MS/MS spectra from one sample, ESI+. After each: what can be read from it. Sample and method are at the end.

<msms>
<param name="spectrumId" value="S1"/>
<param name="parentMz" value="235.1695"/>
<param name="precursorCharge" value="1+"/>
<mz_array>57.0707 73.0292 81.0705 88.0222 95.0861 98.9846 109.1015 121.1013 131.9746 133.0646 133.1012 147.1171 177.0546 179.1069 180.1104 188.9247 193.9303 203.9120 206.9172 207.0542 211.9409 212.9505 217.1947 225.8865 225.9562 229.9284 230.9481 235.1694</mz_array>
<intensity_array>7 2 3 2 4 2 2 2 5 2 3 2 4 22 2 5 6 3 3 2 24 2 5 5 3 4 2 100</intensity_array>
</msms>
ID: Tentative composition C15H23O2+. This scan alone may not settle the call. Observed at 147 s.

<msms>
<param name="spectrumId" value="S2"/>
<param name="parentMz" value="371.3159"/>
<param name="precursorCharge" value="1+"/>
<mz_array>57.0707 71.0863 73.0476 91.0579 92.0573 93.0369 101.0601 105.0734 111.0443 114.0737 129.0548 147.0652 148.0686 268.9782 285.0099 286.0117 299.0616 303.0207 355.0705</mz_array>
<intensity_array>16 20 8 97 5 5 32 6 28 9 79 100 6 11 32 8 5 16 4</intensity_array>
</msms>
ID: Likely Di(2-ethylhexyl) adipate, CCCCC(CC)COC(=O)CCCCC(=O)OCC(CC)CCCC or a close isomer (C22H42O4, [M+H]+). Likely class: Fatty Acyls. Observed at 148 s.
Assigned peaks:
  147.0652 C6H11O4+
  129.0548 C6H9O3+
  111.0443 C6H7O2+
  101.0601 C5H9O2+
  71.0863 C5H11+
  57.0707 C4H9+
Chance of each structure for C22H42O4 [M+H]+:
  Di(2-ethylhexyl) adipate, CCCCC(CC)COC(=O)CCCCC(=O)OCC(CC)CCCC 0.36
  Dioctyl adipate, CCCCCCCCOC(=O)CCCCC(=O)OCCCCCCCC 0.07
  something else 0.57

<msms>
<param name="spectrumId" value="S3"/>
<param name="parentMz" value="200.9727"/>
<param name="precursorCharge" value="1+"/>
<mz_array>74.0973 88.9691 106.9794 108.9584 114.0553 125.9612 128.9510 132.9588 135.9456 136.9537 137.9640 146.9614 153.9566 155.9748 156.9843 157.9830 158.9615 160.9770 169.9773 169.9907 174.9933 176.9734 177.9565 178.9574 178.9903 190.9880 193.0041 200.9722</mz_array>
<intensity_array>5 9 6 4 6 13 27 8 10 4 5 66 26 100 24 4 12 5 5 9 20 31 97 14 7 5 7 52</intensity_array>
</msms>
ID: Likely inorganic or metal-containing ion. Observed at 150 s.

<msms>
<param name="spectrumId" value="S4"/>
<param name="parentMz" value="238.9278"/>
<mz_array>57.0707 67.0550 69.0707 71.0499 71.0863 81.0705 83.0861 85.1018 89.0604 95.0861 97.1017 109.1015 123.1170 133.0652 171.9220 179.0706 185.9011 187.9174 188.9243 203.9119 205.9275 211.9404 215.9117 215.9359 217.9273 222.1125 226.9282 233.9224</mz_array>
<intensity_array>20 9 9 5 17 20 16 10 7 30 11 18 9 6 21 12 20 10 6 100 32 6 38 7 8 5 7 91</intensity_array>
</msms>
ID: No formula scored well. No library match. Observed at 150 s.

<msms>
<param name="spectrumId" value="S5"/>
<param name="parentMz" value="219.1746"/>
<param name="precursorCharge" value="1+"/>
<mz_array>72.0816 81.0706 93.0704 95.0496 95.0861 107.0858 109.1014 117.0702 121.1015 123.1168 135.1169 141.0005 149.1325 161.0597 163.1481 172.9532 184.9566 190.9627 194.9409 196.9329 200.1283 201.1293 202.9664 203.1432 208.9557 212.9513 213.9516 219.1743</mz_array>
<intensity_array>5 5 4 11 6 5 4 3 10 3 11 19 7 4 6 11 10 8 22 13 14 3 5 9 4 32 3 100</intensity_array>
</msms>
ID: Tentative composition C15H23O+. Observed at 150 s.

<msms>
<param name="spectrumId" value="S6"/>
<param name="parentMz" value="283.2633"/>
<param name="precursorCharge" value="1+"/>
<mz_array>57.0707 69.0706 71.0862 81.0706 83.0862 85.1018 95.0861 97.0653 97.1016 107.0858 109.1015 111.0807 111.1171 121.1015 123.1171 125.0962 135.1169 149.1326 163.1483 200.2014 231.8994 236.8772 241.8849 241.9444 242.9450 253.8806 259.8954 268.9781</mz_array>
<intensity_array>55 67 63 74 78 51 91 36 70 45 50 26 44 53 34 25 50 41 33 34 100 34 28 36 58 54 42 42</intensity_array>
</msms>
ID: Composition C18H35O2+; not identified further. Observed at 152 s.
Assigned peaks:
  149.1326 C11H17+ (loss of C7H18O2)
  135.1169 C10H15+ (loss of C8H20O2)
  125.0962 C8H13O+ (loss of C10H22O)
  123.1171 C9H15+ (loss of C9H20O2)
  121.1015 C9H13+ (loss of C9H22O2)
  111.1171 C8H15+ (loss of C10H20O2)
  111.0807 C7H11O+ (loss of C11H24O)
  109.1015 C8H13+ (loss of C10H22O2)
  107.0858 C8H11+ (loss of C10H24O2)
  97.1016 C7H13+ (loss of C11H22O2)
  97.0653 C6H9O+ (loss of C12H26O)
  95.0861 C7H11+ (loss of C11H24O2)
  85.1018 C6H13+ (loss of C12H22O2)
  83.0862 C6H11+
  81.0706 C6H9+
  71.0862 C5H11+
  69.0706 C5H9+
  57.0707 C4H9+

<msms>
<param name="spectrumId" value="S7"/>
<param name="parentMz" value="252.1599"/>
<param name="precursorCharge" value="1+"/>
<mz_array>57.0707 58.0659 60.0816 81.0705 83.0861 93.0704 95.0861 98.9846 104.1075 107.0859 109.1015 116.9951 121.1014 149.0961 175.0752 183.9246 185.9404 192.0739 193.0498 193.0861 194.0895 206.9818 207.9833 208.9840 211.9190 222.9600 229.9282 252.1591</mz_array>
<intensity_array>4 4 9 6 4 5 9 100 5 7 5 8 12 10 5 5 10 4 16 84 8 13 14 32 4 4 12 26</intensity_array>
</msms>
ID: Tentative composition C14H22NO3+. This scan alone may not settle the call. Much of the strong signal is not assigned to this ion. Observed at 156 s.

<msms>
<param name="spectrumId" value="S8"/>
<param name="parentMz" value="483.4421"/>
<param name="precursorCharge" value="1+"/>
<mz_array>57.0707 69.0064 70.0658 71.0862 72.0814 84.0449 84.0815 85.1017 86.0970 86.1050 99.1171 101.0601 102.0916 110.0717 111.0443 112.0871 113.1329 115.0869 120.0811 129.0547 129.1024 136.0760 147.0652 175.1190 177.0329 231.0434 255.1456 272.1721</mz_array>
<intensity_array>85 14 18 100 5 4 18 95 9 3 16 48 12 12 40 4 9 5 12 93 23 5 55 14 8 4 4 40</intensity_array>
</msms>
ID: Fragments with one fitting formula: 129.1024 C6H13N2O+, 129.0547 C6H9O3+, 120.0811 C8H10N+, 113.1329 C8H17+, 111.0443 C6H7O2+, 110.0717 C5H8N3+, 102.0916 C5H12NO+, 101.0601 C5H9O2+, 99.1171 C7H15+, 86.0970 C5H12N+, 85.1017 C6H13+, 84.0815 C5H10N+, 71.0862 C5H11+, 70.0658 C4H8N+, 57.0707 C4H9+. No formula scored well. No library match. Observed at 157 s.

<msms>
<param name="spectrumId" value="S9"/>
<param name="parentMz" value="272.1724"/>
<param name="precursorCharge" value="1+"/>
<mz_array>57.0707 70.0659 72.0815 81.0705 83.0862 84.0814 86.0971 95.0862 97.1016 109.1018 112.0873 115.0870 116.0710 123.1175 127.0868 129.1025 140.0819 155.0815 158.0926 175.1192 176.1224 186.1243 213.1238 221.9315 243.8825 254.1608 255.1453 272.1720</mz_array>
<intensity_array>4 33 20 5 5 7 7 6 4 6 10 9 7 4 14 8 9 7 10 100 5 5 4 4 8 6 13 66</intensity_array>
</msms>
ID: Tentative composition C11H22N5O3+. This scan alone may not settle the call. Observed at 157 s.
Assigned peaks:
  272.1720 precursor
  255.1453 C11H19N4O3+ (loss of NH3)
  186.1243 C8H16N3O2+ (loss of C3H6N2O)
  175.1192 C6H15N4O2+ (loss of C5H7NO)
  158.0926 C6H12N3O2+ (loss of C5H10N2O)
  155.0815 C7H11N2O2+ (loss of C4H11N3O)
  140.0819 C6H10N3O+ (loss of C5H12N2O2)
  129.1025 C6H13N2O+ (loss of C5H9N3O2)
  127.0868 C6H11N2O+ (loss of C5H11N3O2)
  116.0710 C5H10NO2+ (loss of C6H12N4O)
  115.0870 C5H11N2O+ (loss of C6H11N3O2)
  112.0873 C5H10N3+ (loss of C6H12N2O3)
  109.1018 C8H13+ (loss of C3H9N5O3)
  95.0862 C7H11+ (loss of C4H11N5O3)
  86.0971 C5H12N+ (loss of C6H10N4O3)
  84.0814 C5H10N+ (loss of C6H12N4O3)
  83.0862 C6H11+ (loss of C5H11N5O3)
  81.0705 C6H9+ (loss of C5H13N5O3)
  72.0815 C4H10N+
  70.0659 C4H8N+
  57.0707 C4H9+

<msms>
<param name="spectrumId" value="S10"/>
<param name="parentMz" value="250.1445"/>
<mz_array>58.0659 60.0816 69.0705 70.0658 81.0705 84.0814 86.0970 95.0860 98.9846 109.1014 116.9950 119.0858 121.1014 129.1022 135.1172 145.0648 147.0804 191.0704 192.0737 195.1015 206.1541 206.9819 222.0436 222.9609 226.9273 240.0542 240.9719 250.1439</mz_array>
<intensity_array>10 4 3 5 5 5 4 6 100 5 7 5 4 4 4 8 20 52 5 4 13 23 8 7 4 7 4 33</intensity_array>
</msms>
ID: Mass differences fit CO2 to 206.1541, C3H9N to 191.0704. Fragments with one fitting formula: 119.0858 C9H11+, 95.0860 C7H11+, 58.0659 C3H8N+. No formula scored well. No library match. Observed at 158 s.

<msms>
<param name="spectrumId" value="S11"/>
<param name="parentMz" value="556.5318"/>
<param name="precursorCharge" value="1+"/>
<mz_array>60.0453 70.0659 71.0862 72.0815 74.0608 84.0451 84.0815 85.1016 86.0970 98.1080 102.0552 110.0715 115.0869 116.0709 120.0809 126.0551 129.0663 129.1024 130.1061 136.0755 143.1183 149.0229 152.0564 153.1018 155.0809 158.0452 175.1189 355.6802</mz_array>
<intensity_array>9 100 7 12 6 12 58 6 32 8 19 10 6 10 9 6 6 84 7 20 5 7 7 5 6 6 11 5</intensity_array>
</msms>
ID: Fragments with one fitting formula: 143.1183 C7H15N2O+, 129.1024 C6H13N2O+, 129.0663 C5H9N2O2+, 126.0551 C6H8NO2+, 120.0809 C8H10N+, 116.0709 C5H10NO2+, 115.0869 C5H11N2O+, 110.0715 C5H8N3+, 102.0552 C4H8NO2+, 86.0970 C5H12N+, 85.1016 C6H13+, 84.0815 C5H10N+, 84.0451 C4H6NO+, 74.0608 C3H8NO+, 72.0815 C4H10N+, 71.0862 C5H11+, 70.0659 C4H8N+, 60.0453 C2H6NO+. No formula scored well. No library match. Observed at 158 s.

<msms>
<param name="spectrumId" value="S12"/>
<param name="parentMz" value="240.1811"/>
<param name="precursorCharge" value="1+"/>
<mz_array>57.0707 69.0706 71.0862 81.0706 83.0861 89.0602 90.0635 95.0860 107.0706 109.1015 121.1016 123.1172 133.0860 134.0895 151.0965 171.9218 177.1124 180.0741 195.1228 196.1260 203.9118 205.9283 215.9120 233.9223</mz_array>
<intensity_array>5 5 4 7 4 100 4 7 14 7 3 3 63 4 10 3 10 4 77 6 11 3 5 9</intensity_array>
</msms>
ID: [M+NH4]+ of C10H22O5, probably 3,6,9,12-Tetraoxatetradecan-1-ol, CCOCCOCCOCCOCCO. Likely class: Organooxygen compounds. Observed at 159 s.
Assigned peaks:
  195.1228 C8H19O5+ (loss of C2H7N)
  177.1124 C8H17O4+ (loss of C2H9NO)
  151.0965 C6H15O4+ (piece *OCCOCCOCCO)
  109.1015 C8H13+ (loss of C2H13NO5)
  107.0706 C4H11O3+ (piece *OCCOCCO)
  95.0860 C7H11+ (loss of C3H15NO5)
  89.0602 C4H9O2+ (loss of C6H17NO3)
  83.0861 C6H11+ (loss of C4H15NO5)
  81.0706 C6H9+ (loss of C4H17NO5)
  69.0706 C5H9+ (loss of C5H17NO5)
  57.0707 C4H9+ (loss of C6H17NO5)
Chance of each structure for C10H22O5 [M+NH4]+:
  3,6,9,12-Tetraoxatetradecan-1-ol, CCOCCOCCOCCOCCO 0.70
  something else 0.30

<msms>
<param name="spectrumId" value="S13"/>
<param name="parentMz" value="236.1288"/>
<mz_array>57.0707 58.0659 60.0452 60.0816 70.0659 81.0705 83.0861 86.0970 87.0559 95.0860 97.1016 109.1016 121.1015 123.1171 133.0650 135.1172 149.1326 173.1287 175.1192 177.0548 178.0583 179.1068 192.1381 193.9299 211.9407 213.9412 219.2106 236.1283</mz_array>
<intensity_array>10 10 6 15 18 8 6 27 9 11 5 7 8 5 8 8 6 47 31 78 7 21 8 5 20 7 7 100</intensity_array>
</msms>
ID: Mass differences fit C3H9N to 177.0548. Fragments with one fitting formula: 149.1326 C11H17+, 135.1172 C10H15+, 123.1171 C9H15+, 121.1015 C9H13+, 109.1016 C8H13+, 97.1016 C7H13+, 95.0860 C7H11+, 87.0559 C3H7N2O+, 86.0970 C5H12N+, 83.0861 C6H11+, 81.0705 C6H9+, 70.0659 C4H8N+, 60.0816 C3H10N+, 60.0452 C2H6NO+, 58.0659 C3H8N+, 57.0707 C4H9+. No formula scored well. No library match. Observed at 159 s.

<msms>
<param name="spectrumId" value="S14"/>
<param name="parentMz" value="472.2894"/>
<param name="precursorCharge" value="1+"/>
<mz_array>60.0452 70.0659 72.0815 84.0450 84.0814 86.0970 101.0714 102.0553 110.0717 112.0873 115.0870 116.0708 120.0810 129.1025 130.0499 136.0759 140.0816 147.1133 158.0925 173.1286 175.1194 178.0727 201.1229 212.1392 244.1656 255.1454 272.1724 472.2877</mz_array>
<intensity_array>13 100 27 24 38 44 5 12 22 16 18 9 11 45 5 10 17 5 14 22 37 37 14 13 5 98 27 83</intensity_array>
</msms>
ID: Fragments with one fitting formula: 158.0925 C6H12N3O2+, 147.1133 C6H15N2O2+, 140.0816 C6H10N3O+, 136.0759 C8H10NO+, 130.0499 C5H8NO3+, 129.1025 C6H13N2O+, 120.0810 C8H10N+, 116.0708 C5H10NO2+, 115.0870 C5H11N2O+, 112.0873 C5H10N3+, 110.0717 C5H8N3+, 102.0553 C4H8NO2+, 101.0714 C4H9N2O+, 86.0970 C5H12N+, 84.0814 C5H10N+, 84.0450 C4H6NO+, 72.0815 C4H10N+, 70.0659 C4H8N+, 60.0452 C2H6NO+. No formula scored well. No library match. Observed at 159 s.

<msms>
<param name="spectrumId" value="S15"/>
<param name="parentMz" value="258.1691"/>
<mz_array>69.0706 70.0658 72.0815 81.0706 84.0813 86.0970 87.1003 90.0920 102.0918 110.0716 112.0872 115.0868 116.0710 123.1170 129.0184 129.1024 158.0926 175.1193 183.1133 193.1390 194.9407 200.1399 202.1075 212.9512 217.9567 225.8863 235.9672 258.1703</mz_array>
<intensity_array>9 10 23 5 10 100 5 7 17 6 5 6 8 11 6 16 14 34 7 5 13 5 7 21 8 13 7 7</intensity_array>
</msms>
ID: Tentative composition C13H24NO4+. This scan alone may not settle the call. Observed at 160 s.
Assigned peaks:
  258.1703 precursor
  202.1075 C9H16NO4+ (loss of C4H8)
  129.0184 C5H5O4+ (loss of C8H19N)
  123.1170 C9H15+ (loss of C4H9NO4)
  116.0710 C5H10NO2+ (loss of C8H14O2)
  102.0918 C5H12NO+ (loss of C8H12O3)
  90.0920 C4H12NO+ (loss of C9H12O3)
  86.0970 C5H12N+ (loss of C8H12O4)
  84.0813 C5H10N+ (loss of C8H14O4)
  81.0706 C6H9+ (loss of C7H15NO4)
  72.0815 C4H10N+ (loss of C9H14O4)
  70.0658 C4H8N+ (loss of C9H16O4)
  69.0706 C5H9+ (loss of C8H15NO4)

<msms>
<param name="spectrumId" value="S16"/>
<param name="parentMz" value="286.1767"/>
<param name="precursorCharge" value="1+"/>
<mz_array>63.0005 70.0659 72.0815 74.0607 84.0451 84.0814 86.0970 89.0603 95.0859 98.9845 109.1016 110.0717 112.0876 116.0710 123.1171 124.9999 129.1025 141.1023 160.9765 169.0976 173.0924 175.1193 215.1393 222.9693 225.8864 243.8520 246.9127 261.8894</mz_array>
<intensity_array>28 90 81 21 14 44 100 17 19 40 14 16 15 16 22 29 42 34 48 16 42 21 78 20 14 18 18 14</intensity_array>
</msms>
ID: Fragments with one fitting formula: 173.0924 C7H13N2O3+, 169.0976 C8H13N2O2+, 129.1025 C6H13N2O+, 123.1171 C9H15+, 116.0710 C5H10NO2+, 112.0876 C5H10N3+, 110.0717 C5H8N3+, 109.1016 C8H13+, 95.0859 C7H11+, 89.0603 C4H9O2+, 86.0970 C5H12N+, 84.0814 C5H10N+, 84.0451 C4H6NO+, 74.0607 C3H8NO+, 72.0815 C4H10N+, 70.0659 C4H8N+. Formula candidates: C13H24N3O4+, score 0.15. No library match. Observed at 161 s.

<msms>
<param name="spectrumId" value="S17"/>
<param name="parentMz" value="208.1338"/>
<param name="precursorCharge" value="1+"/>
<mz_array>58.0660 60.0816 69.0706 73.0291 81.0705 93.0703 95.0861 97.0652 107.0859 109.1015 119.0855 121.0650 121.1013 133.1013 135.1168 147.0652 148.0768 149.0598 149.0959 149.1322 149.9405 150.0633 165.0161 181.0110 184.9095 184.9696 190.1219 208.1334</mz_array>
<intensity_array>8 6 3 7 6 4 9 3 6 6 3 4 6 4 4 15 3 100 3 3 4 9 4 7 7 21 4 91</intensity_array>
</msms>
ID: Tentative composition C12H18NO2+. Observed at 161 s.
Assigned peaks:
  208.1334 precursor
  149.0598 C9H9O2+ (loss of C3H9N)
  135.1168 C10H15+ (loss of C2H3NO2)
  121.1013 C9H13+ (loss of C3H5NO2)
  109.1015 C8H13+ (loss of C4H5NO2)
  107.0859 C8H11+ (loss of C4H7NO2)
  95.0861 C7H11+ (loss of C5H7NO2)
  93.0703 C7H9+ (loss of C5H9NO2)
  81.0705 C6H9+ (loss of C6H9NO2)
  73.0291 C3H5O2+ (loss of C9H13N)
  60.0816 C3H10N+ (loss of C9H8O2)
  58.0660 C3H8N+ (loss of C9H10O2)

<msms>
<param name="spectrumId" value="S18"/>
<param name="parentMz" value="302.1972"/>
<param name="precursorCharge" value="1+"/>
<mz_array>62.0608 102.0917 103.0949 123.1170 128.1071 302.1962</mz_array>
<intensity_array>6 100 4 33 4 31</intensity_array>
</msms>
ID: Tentatively CC1(C)CC(OC(=O)CCC(=O)O)CC(C)(C)N1CCO (C15H27NO5, [M+H]+). Observed at 161 s.
Assigned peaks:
  302.1962 precursor
  123.1170 C9H15+ (loss of C6H13NO5)
  102.0917 C5H12NO+
  62.0608 C2H8NO+
Chance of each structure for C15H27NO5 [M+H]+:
  CC1(C)CC(OC(=O)CCC(=O)O)CC(C)(C)N1CCO 0.66
  CC1(C)CC(O)CC(C)(C)N1CCOC(=O)CCC(=O)O 0.05
  CCON1C(C)(C)CC(OC(=O)CCC(=O)O)CC1(C)C 0.04
  CC(O)N1C(C)(C)CC(OC(=O)CCC(=O)O)CC1(C)C 0.03
  something else 0.22

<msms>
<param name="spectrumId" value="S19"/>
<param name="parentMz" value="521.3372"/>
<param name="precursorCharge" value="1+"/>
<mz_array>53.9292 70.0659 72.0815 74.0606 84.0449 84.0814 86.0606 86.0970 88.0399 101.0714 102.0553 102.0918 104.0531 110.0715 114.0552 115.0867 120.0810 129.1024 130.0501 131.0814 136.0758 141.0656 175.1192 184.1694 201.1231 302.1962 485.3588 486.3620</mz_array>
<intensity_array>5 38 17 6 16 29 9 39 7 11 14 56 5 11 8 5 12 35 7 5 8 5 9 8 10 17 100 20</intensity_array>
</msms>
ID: Fragments with one fitting formula: 131.0814 C5H11N2O2+, 130.0501 C5H8NO3+, 129.1024 C6H13N2O+, 120.0810 C8H10N+, 114.0552 C5H8NO2+, 110.0715 C5H8N3+, 102.0918 C5H12NO+, 102.0553 C4H8NO2+, 101.0714 C4H9N2O+, 88.0399 C3H6NO2+, 86.0970 C5H12N+, 86.0606 C4H8NO+, 84.0814 C5H10N+, 84.0449 C4H6NO+, 74.0606 C3H8NO+, 72.0815 C4H10N+, 70.0659 C4H8N+. No formula scored well. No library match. Observed at 163 s.

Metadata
Sample origin: Mus musculus
Acquired on: Q Exactive Plus
This injection: strain: Neuro-2a; material: cells; treatment: acetamiprid
Study: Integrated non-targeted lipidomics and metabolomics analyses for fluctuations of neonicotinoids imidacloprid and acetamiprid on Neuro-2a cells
